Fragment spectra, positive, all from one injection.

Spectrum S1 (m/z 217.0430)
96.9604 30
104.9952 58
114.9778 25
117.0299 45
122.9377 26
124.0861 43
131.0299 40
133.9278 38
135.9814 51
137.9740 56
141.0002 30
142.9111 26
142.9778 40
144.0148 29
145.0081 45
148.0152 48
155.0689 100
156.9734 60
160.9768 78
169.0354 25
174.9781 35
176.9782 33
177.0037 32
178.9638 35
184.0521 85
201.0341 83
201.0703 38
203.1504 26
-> No formula scored well. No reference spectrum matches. Retention time: 2.1 min.

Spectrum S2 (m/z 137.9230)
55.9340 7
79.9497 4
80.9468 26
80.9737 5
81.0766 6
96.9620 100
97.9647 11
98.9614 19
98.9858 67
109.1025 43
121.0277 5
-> Reads as inorganic or metal-containing ion. Estimated probability 0.80. Retention time: 2.2 min.

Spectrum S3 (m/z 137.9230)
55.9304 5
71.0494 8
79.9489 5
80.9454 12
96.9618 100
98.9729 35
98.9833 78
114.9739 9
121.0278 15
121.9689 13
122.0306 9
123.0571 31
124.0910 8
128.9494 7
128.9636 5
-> Reads as inorganic or metal-containing ion. Estimated probability 0.65. Retention time: 2.2 min.

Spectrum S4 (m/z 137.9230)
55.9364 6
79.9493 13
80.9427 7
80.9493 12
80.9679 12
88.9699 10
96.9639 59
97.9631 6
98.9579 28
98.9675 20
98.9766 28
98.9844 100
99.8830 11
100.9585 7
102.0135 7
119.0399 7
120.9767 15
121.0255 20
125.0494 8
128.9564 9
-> Reads as inorganic or metal-containing ion. Estimated probability 0.65. Retention time: 2.2 min.

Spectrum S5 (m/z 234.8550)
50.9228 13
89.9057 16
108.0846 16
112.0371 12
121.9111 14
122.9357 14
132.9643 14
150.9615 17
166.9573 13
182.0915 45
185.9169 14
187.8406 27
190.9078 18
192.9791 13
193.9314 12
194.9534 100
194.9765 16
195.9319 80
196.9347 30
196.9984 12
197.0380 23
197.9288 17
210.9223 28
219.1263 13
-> Reads as inorganic or metal-containing ion. Estimated probability 0.65. Retention time: 2.2 min.

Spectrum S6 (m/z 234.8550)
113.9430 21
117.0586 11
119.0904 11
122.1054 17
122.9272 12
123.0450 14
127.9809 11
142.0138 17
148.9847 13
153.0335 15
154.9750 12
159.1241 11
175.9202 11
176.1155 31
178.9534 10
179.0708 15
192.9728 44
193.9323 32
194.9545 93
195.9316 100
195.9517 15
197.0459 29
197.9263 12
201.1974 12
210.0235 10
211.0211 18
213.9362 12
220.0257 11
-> No formula scored well. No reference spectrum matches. Retention time: 2.2 min.

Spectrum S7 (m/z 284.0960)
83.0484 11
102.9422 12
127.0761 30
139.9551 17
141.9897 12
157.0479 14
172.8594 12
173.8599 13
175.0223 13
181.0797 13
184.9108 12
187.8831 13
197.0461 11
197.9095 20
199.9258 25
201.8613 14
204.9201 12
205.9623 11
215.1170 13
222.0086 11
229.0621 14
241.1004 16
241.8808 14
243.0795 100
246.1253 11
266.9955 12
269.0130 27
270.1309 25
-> By mass alone: 127.0761 C7H11O2+. No formula scored well. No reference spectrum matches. Retention time: 2.3 min.

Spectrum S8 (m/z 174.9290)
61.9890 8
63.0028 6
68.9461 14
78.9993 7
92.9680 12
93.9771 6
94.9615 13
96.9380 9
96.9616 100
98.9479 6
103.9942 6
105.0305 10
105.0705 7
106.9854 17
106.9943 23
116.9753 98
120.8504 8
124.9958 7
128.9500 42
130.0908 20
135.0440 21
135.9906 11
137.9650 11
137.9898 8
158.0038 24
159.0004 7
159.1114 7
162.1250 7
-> Mass differences fit HPO3 to 94.9615. No formula scored well. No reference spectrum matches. Retention time: 2.4 min.

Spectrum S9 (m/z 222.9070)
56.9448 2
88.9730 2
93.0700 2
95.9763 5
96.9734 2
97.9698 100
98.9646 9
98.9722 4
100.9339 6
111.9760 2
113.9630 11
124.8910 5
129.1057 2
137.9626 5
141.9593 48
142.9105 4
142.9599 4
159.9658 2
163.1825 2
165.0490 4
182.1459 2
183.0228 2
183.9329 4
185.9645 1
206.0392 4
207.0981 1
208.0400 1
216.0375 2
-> Reads as inorganic or metal-containing ion. Estimated probability 0.80. Retention time: 2.5 min.

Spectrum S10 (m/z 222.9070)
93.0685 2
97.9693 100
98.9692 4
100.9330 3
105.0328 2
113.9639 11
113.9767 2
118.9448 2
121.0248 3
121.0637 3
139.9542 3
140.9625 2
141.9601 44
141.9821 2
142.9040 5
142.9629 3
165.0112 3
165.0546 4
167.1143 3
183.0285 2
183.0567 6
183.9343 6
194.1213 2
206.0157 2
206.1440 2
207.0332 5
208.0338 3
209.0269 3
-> Reads as inorganic or metal-containing ion. Estimated probability 0.80. Retention time: 2.5 min.

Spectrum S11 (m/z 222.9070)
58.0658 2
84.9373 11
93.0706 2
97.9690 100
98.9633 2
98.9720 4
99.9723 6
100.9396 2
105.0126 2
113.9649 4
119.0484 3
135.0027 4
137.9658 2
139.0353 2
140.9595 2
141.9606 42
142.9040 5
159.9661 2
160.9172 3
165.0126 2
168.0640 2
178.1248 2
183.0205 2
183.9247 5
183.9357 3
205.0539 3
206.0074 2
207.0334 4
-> Reads as inorganic or metal-containing ion. Estimated probability 0.80. Retention time: 2.5 min.

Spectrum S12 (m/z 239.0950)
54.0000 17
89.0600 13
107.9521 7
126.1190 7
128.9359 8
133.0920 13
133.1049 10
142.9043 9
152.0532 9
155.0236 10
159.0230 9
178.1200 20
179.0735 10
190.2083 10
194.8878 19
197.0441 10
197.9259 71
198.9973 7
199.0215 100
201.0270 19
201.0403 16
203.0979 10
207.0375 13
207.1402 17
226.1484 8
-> Mass differences fit C2H4O2 to 179.0735. By mass alone: 89.0600 C4H9O2+. No formula scored well. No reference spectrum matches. Retention time: 2.5 min.

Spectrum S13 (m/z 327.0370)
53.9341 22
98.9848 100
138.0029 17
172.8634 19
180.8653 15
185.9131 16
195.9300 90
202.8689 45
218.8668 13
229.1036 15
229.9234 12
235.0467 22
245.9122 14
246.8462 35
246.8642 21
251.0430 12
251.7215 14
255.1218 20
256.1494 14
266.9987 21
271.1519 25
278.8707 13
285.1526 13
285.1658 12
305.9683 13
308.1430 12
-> Reads as inorganic or metal-containing ion. Estimated probability 0.65. Retention time: 2.6 min.

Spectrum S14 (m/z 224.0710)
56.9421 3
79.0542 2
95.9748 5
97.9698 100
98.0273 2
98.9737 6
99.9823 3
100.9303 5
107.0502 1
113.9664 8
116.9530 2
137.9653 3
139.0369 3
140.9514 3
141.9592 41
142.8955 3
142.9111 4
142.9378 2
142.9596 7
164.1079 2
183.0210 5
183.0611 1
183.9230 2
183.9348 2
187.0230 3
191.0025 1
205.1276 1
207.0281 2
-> Reads as iron adduct ion (FeC7H20O4+). Estimated probability 0.69. Retention time: 2.7 min.

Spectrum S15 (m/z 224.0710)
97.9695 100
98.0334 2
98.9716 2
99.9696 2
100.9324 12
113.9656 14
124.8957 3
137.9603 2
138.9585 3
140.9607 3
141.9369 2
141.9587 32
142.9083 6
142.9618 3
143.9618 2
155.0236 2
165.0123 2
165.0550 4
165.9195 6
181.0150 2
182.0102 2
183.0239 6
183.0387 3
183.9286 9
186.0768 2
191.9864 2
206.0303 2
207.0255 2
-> Reads as iron adduct ion (FeC7H20O4+). Estimated probability 0.69. Retention time: 2.7 min.

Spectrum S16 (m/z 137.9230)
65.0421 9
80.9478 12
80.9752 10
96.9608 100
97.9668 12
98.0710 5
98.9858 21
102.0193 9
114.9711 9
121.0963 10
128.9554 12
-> Reads as inorganic or metal-containing ion. Estimated probability 0.80. Retention time: 2.7 min.

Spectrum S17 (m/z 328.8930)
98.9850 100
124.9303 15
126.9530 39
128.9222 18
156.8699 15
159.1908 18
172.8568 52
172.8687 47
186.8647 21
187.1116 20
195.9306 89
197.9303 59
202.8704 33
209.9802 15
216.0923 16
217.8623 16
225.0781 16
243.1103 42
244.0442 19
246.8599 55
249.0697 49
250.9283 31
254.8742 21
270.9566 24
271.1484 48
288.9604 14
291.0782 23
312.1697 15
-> Reads as inorganic or metal-containing ion. Estimated probability 0.65. Retention time: 2.7 min.

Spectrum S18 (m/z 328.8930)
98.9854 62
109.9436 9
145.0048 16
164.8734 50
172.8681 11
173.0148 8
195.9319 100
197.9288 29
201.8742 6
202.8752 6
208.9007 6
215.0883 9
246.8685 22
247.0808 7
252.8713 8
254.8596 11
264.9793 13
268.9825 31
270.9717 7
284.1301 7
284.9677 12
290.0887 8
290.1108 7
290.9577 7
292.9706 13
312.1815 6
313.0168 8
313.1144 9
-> Reads as inorganic or metal-containing ion. Estimated probability 0.65. Retention time: 2.7 min.

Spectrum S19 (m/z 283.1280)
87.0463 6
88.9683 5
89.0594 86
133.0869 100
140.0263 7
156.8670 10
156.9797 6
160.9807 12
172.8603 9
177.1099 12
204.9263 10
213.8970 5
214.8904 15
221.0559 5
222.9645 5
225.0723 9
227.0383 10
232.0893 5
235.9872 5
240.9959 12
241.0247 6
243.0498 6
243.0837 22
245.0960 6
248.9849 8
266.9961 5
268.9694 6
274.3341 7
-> Tentative composition C11H20N2NaO5+. The call may need more than this one scan. Estimated probability 0.63. Retention time: 2.8 min.
Fragment ions: 89.0594 C4H9O2+; 133.0869 C6H13O3+

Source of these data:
Study organism: Lecanicillium psalliotae
Mass spectrometer: Xevo TQ MS
Sample: strain: H35
Project: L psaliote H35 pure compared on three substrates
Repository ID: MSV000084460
